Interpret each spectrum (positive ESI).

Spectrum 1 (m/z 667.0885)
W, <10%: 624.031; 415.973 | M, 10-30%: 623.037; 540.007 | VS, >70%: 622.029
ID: Precursor loses C2H7N to 622.029. It comes off at 3.5 min.

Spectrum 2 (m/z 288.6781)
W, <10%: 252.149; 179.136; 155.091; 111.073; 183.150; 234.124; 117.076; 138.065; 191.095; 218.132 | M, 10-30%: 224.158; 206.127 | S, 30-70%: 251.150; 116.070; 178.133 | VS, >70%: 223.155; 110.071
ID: No annotation. It comes off at 4.3 min.

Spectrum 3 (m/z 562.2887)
W, <10%: 203.103 [C8H15N2O4+]; 175.110; 315.118 [C13H19N2O7+]; 167.084; 230.150; 132.993; 131.090; 183.106; 185.137; 169.081 [C4H13N2O5+]; 300.904; 347.030; 186.078 [C9H8N5+]; 124.051; 183.155 | M, 10-30%: 185.090 [C6H11N5O2+•]; 159.079 | VS, >70%: 229.154 [C11H21N2O3+]
ID: C24H44N5O8S+; most likely C24H43N5O8S as [M+H]+. No structure assigned. This scan alone may not settle the call. Estimated probability 0.85. It comes off at 4.4 min.

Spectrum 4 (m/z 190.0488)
W, <10%: 133.064; 133.005; 169.030; 151.044; 98.983; 145.047; 163.056; 172.080 | M, 10-30%: 116.047; 134.060 [C8H8NO+ (C2O2 lost)] | VS, >70%: 162.054 [C9H8NO2+ (CO lost)]
ID: Likely Kynurenic acid, O=C(O)c1cc(=O)c2ccccc2[nH]1 (C10H7NO3, [M+H]+). This scan alone may not settle the call. Estimated probability 0.71. It comes off at 5.6 min.
Possible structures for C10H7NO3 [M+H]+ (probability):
Kynurenic acid, O=C(O)c1cc(=O)c2ccccc2[nH]1 (0.71)
8-hydroxy-2-quinolinecarboxylic acid, O=C(O)c1ccc2cccc(O)c2n1 (0.04)
something else (0.25)

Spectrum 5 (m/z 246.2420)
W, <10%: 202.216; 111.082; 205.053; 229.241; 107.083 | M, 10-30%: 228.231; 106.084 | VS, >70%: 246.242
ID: The ion is C14H32NO2+. This scan alone may not settle the call. It comes off at 5.6 min.

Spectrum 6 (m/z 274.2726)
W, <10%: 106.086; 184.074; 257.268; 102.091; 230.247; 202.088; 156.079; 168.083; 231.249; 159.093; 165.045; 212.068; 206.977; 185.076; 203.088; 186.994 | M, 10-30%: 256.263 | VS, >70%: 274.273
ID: Precursor loses H2O to 256.263. Low-mass fragments fit 106.086 C4H12NO2+. It comes off at 6.2 min.

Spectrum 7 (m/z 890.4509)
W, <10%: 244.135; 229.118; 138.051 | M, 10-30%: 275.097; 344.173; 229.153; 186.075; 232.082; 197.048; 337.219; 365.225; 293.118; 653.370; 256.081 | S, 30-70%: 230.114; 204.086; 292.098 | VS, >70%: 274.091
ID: No annotation. It comes off at 7.0 min.

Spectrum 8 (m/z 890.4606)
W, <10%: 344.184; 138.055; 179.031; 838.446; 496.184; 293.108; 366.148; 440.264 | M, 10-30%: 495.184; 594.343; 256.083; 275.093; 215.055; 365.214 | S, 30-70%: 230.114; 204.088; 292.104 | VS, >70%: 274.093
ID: Low-mass fragments fit 138.055 C7H8NO2+. It comes off at 7.1 min.

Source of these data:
Mass spectrometer: maXis
Sample: run type: blank; method: C18 reversed phase, ESI positive, maXis Q-TOF
Project: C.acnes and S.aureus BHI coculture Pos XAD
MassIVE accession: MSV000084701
